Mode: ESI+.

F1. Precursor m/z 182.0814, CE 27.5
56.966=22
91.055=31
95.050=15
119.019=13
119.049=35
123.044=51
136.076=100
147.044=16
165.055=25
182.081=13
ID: Ion C9H12NO3+, likely [M+H]+ of C9H11NO3; structure open. Estimated probability 0.80.
Chance of each structure for C9H11NO3 [M+H]+: 35% Tyrosine, NC(Cc1ccc(O)cc1)C(=O)O; 6% o-Tyrosine, NC(Cc1ccccc1O)C(=O)O; 4% 3-Hydroxyphenylalanine, NC(Cc1cccc(O)c1)C(=O)O; 55% not listed
Peaks: 182.081 precursor; 165.055 C9H9O3+ (NH3 lost); 147.044 C9H7O2+ (H2O + NH3 lost); 136.076 C8H10NO+ (CH2O2 lost); 123.044 C7H7O2+ (C2H5NO lost); 119.049 C8H7O+ (CH5NO2 lost); 95.050 C6H7O+ (C3H5NO2 lost); 91.055 C7H7+ (C2H5NO3 lost)

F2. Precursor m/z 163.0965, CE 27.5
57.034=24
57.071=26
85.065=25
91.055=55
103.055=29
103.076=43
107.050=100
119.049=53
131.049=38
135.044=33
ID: Ion C7H15O4+, likely [M+H]+ of C7H14O4; structure open.

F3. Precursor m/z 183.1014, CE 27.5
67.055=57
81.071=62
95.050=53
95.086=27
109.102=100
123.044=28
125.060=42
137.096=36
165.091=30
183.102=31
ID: Ion C10H15O3+, likely [M+H]+ of C10H14O3; structure open. Estimated probability 0.75.
Peaks: 183.102 precursor; 165.091 C10H13O2+ (H2O lost); 137.096 C9H13O+ (CH2O2 lost); 125.060 C7H9O2+ (C3H6O lost); 123.044 C7H7O2+ (C3H8O lost); 109.102 C8H13+ (C2H2O3 lost); 95.086 C7H11+ (C3H4O3 lost); 95.050 C6H7O+ (C4H8O2 lost); 81.071 C6H9+; 67.055 C5H7+

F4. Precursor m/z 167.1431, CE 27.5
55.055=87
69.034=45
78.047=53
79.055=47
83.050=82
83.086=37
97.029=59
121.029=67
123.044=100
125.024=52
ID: Ion C11H19O+, likely [M+H]+ of C11H18O; structure open. Estimated probability 0.90.
Peaks: 83.086 C6H11+ (C5H8O lost); 83.050 C5H7O+ (C6H12 lost); 79.055 C6H7+ (C5H12O lost); 78.047 C6H6+•; 69.034 C4H5O+ (C7H14 lost); 55.055 C4H7+

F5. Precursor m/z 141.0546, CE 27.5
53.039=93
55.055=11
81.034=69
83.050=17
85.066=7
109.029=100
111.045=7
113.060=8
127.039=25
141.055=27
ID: Ion C7H9O3+, likely [M+H]+ of C7H8O3; structure open. Estimated probability 0.78.
Peaks: 141.055 precursor; 127.039 C6H7O3+ (CH2 lost); 113.060 C6H9O2+ (CO lost); 111.045 C6H7O2+ (CH2O lost); 109.029 C6H5O2+ (CH4O lost); 85.066 C5H9O+ (C2O2 lost); 83.050 C5H7O+ (C2H2O2 lost); 81.034 C5H5O+ (C2H4O2 lost); 55.055 C4H7+ (C3H2O3 lost); 53.039 C4H5+ (C3H4O3 lost)

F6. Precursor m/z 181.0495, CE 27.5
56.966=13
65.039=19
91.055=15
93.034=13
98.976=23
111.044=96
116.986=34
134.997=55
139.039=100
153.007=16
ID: Ion C9H9O4+, likely [M+H]+ of C9H8O4; structure open. Estimated probability 0.77.
Peaks: 139.039 C7H7O3+ (C2H2O lost); 111.044 C6H7O2+ (C3H2O2 lost); 93.034 C6H5O+ (C3H4O3 lost); 91.055 C7H7+ (C2H2O4 lost); 65.039 C5H5+

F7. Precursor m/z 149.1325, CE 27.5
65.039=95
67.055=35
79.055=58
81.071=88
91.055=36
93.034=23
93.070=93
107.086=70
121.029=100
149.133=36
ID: Ion formula C11H17+; adduct and structure open. Estimated probability 1.00.
Peaks: 149.133 precursor; 107.086 C8H11+ (C3H6 lost); 93.070 C7H9+ (C4H8 lost); 91.055 C7H7+ (C4H10 lost); 81.071 C6H9+ (C5H8 lost); 79.055 C6H7+ (C5H10 lost); 67.055 C5H7+ (C6H10 lost); 65.039 C5H5+ (C6H12 lost)

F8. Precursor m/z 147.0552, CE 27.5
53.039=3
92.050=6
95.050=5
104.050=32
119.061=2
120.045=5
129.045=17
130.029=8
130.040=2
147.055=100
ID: [M+H]+ of C8H6N2O, probably 2H-phthalazin-1-one, O=c1[nH]ncc2ccccc12. Likely class: Diazanaphthalenes. Estimated probability 0.74.
Chance of each structure for C8H6N2O [M+H]+: 74% 2H-phthalazin-1-one, O=c1[nH]ncc2ccccc12; 4% 4-quinazolinol, Oc1ncnc2ccccc12; 4% quinazolin-2-ol, Oc1ncc2ccccc2n1; 18% not listed
Peaks: 147.055 precursor; 129.045 C8H5N2+ (H2O lost); 120.045 C7H6NO+ (HCN lost); 119.061 C7H7N2+ (CO lost); 104.050 C7H6N+ (HNCO lost); 92.050 C6H6N+ (C2HNO lost); 53.039 C4H5+ (C4H2N2O lost)

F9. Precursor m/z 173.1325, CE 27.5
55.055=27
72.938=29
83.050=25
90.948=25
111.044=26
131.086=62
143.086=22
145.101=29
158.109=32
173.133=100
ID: Tentative composition C13H17+.

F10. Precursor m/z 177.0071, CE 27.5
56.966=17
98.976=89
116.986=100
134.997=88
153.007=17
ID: Likely calcium adduct ion: CaC4H9O5+. Estimated probability 0.76.

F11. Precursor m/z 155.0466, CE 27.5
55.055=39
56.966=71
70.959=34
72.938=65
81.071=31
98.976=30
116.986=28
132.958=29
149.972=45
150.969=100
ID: No formula scored well. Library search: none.

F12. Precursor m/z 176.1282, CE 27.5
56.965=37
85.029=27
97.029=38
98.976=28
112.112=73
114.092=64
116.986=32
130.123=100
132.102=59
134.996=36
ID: Ion C8H18NO3+, likely [M+H]+ of C8H17NO3; structure open. Estimated probability 0.78.
Peaks: 132.102 C6H14NO2+ (C2H4O lost); 130.123 C7H16NO+ (CH2O2 lost); 114.092 C6H12NO+ (C2H6O2 lost); 112.112 C7H14N+ (CH2O2 + H2O lost); 85.029 C4H5O2+ (C4H13NO lost)

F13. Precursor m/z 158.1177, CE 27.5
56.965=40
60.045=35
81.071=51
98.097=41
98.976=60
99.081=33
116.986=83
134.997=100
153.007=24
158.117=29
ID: Ion C8H16NO2+, likely [M+H]+ of C8H15NO2; structure open. Some main peaks are unassigned, so the spectrum may be mixed.

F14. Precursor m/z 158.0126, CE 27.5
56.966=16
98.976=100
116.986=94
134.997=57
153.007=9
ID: Likely calcium adduct ion: CaC4H8NO3+. Estimated probability 0.91.

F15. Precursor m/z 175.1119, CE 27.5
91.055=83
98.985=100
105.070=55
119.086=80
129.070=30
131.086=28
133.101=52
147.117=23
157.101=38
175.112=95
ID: Ion formula C12H15O+; adduct and structure open. Estimated probability 1.00.
Peaks: 175.112 precursor; 157.101 C12H13+ (H2O lost); 147.117 C11H15+ (CO lost); 133.101 C10H13+ (C2H2O lost); 131.086 C10H11+ (C2H4O lost); 129.070 C10H9+ (C2H6O lost); 119.086 C9H11+ (C3H4O lost); 105.070 C8H9+ (C4H6O lost); 91.055 C7H7+ (C5H8O lost)

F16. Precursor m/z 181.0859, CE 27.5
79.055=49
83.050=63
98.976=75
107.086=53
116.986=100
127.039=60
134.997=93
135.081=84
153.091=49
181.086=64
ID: Ion C10H13O3+, likely [M+H]+ of C10H12O3; structure open. Estimated probability 0.80.
Peaks: 181.086 precursor; 153.091 C9H13O2+ (CO lost); 135.081 C9H11O+ (CH2O2 lost); 127.039 C6H7O3+ (C4H6 lost); 107.086 C8H11+ (C2H2O3 lost); 83.050 C5H7O+ (C5H6O2 lost); 79.055 C6H7+

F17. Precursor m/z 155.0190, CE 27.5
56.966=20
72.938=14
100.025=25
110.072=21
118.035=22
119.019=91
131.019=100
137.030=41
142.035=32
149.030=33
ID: Likely magnesium adduct ion: MgC5H7O4+. Estimated probability 0.57.

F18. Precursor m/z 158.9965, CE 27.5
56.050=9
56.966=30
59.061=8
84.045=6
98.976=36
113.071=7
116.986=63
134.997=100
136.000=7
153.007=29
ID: Likely calcium adduct ion: CaC4H7O4+. Estimated probability 0.75.

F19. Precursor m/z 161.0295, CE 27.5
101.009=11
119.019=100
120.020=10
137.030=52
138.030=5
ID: Likely magnesium adduct ion: MgC4H9O5+. Estimated probability 0.83.

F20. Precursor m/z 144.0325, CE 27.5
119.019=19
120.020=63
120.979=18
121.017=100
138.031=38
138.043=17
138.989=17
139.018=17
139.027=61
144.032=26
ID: Likely calcium adduct ion: CaC4H10NO2+. Estimated probability 0.57.

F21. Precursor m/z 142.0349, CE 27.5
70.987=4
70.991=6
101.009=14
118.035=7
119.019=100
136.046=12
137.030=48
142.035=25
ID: Likely magnesium adduct ion: MgC4H8NO3+. Estimated probability 0.95.

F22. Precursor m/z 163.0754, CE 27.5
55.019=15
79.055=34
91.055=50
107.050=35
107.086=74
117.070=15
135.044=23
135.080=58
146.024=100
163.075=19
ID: Ion formula C10H11O2+; adduct and structure open. Estimated probability 1.00.
Peaks: 163.075 precursor; 135.080 C9H11O+ (CO lost); 135.044 C8H7O2+ (C2H4 lost); 117.070 C9H9+ (CH2O2 lost); 107.086 C8H11+ (C2O2 lost); 107.050 C7H7O+ (C3H4O lost); 91.055 C7H7+ (C3H4O2 lost); 79.055 C6H7+ (C4H4O2 lost); 55.019 C3H3O+

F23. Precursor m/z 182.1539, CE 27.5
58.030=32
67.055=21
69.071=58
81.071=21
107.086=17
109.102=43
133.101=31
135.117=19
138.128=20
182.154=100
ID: Ion C11H20NO+, likely [M+H]+ of C11H19NO; structure open. Estimated probability 0.84.
Peaks: 182.154 precursor; 138.128 C9H16N+ (C2H4O lost); 135.117 C10H15+ (CH5NO lost); 133.101 C10H13+ (CH7NO lost); 109.102 C8H13+ (C3H7NO lost); 107.086 C8H11+ (C3H9NO lost); 81.071 C6H9+; 69.071 C5H9+; 67.055 C5H7+; 58.030 C2H4NO+

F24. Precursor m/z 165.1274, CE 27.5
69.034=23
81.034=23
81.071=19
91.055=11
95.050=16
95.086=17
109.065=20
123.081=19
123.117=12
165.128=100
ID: Ion C11H17O+, likely [M+H]+ of C11H16O; structure open. Estimated probability 0.80.
Peaks: 165.128 precursor; 123.117 C9H15+ (C2H2O lost); 123.081 C8H11O+ (C3H6 lost); 109.065 C7H9O+ (C4H8 lost); 95.086 C7H11+ (C4H6O lost); 95.050 C6H7O+ (C5H10 lost); 91.055 C7H7+ (C4H10O lost); 81.071 C6H9+ (C5H8O lost); 81.034 C5H5O+ (C6H12 lost); 69.034 C4H5O+ (C7H12 lost)

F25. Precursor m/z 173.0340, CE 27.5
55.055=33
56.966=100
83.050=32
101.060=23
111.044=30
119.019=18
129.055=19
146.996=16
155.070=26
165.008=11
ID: No formula scored well. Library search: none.

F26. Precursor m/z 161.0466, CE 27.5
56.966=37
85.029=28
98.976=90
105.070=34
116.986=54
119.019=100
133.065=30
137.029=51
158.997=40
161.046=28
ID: By mass alone: 85.029 C4H5O2+. No formula scored well. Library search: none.

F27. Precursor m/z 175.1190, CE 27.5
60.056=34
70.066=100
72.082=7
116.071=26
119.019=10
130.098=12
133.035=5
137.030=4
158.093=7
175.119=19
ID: [M+H]+ of C6H14N4O2, probably Arginine, NC(N)=NCCCC(N)C(=O)O. Likely class: Carboxylic acids and derivatives. Estimated probability 0.85.
Chance of each structure for C6H14N4O2 [M+H]+: 85% Arginine, NC(N)=NCCCC(N)C(=O)O; 15% not listed
Peaks: 175.119 precursor; 158.093 C6H12N3O2+ (NH3 lost); 130.098 C5H12N3O+ (CH3NO lost); 116.071 C5H10NO2+ from *CCCC(N)C(=O)O; 72.082 C4H10N+; 70.066 C4H8N+

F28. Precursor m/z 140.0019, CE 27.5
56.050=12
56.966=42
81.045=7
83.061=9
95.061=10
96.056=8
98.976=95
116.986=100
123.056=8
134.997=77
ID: Likely inorganic or metal-containing ion. Estimated probability 0.80.

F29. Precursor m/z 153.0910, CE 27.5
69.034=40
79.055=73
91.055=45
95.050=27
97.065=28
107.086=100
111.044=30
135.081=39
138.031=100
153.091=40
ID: Ion C9H13O2+, likely [M+H]+ of C9H12O2; structure open. Estimated probability 0.84.
Peaks: 153.091 precursor; 135.081 C9H11O+ (H2O lost); 111.044 C6H7O2+ (C3H6 lost); 107.086 C8H11+ (CH2O2 lost); 97.065 C6H9O+ (C3H4O lost); 95.050 C6H7O+ (C3H6O lost); 91.055 C7H7+ (C2H6O2 lost); 79.055 C6H7+ (C3H6O2 lost); 69.034 C4H5O+ (C5H8O lost)

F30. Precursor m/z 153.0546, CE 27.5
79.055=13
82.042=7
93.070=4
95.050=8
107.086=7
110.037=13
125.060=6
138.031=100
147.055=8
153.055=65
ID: Ion C8H9O3+, likely [M+H]+ of C8H8O3; structure open. Estimated probability 0.82.
Chance of each structure for C8H8O3 [M+H]+: 18% 3-Methoxytropolone, COc1ccccc(O)c1=O; 82% not listed
Peaks: 153.055 precursor; 138.031 C7H6O3+•; 125.060 C7H9O2+ (CO lost); 110.037 C6H6O2+•; 95.050 C6H7O+ (C2H2O2 lost); 79.055 C6H7+ (C2H2O3 lost)

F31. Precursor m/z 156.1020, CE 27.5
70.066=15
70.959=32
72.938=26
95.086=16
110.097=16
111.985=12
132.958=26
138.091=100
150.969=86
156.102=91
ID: Ion formula C8H14NO2+; adduct and structure open.

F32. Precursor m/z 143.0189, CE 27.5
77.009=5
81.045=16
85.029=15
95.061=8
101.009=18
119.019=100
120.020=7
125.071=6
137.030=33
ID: Neutral losses: C2H2O to 101.009. No formula scored well. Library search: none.

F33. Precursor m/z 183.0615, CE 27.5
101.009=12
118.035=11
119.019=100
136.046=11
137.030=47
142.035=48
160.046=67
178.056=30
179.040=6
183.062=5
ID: Likely magnesium adduct ion: MgC6H11N2O3+. Estimated probability 0.91.

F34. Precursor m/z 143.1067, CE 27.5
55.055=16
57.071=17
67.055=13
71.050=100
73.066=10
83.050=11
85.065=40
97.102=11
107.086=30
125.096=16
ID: Ion C8H15O2+, likely [M+H]+ of C8H14O2; structure open. Estimated probability 0.88.
Peaks: 125.096 C8H13O+ (H2O lost); 107.086 C8H11+ (2 H2O lost); 97.102 C7H13+ (CH2O2 lost); 85.065 C5H9O+ (C3H6O lost); 83.050 C5H7O+ (C3H8O lost); 73.066 C4H9O+ (C4H6O lost); 71.050 C4H7O+ (C4H8O lost); 67.055 C5H7+ (C3H8O2 lost); 57.071 C4H9+ (C4H6O2 lost); 55.055 C4H7+ (C4H8O2 lost)

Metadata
Source given for the study: Hydrangea macrophylla
Mass spectrometer: Q Exactive
Project: Reference metabolome of Hydrangea macrophylla, several tissues, redundant spectra removed
